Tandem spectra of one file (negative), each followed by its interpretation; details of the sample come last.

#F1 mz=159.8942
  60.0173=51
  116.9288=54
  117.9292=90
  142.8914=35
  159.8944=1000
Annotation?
Reads as inorganic or metal-containing ion. Retention 1.4 min. Collision energy 40.

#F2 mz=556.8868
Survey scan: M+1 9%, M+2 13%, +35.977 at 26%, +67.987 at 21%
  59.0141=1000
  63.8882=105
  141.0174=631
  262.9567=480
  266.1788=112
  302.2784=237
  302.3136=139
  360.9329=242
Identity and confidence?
Reads as salt cluster ion (C8H7O14ClF3Na6-). Retention 1.4 min. Collision energy 40.

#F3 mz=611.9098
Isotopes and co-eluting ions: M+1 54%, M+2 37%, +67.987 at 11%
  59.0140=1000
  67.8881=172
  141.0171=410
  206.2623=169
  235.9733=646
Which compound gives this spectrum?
Formula: undetermined. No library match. Retention 1.4 min. Collision energy 40.

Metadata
Source: Mus musculus
Acquired on: Thermo Q Exactive HF hybrid Orbitrap
Study design: Metabolomics of the anterior cingulate cortex of two autism mouse models (Shank3b knockout and FMR1 knockout) compared with their wild-type controls. The design has four mice per genotype plus pooled QC runs.
Preparation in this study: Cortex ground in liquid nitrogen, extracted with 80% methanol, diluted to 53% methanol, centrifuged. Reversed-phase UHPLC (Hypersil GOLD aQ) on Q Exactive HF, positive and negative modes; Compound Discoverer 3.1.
Sample: strain: C57 (wild-type control for Shank3b); genotype: wild type; material: anterior cingulate cortex; chromatography: Reversed phase; Thermo Hypersil GOLD aQ (100 x 2.1mm,1.9um)
Study: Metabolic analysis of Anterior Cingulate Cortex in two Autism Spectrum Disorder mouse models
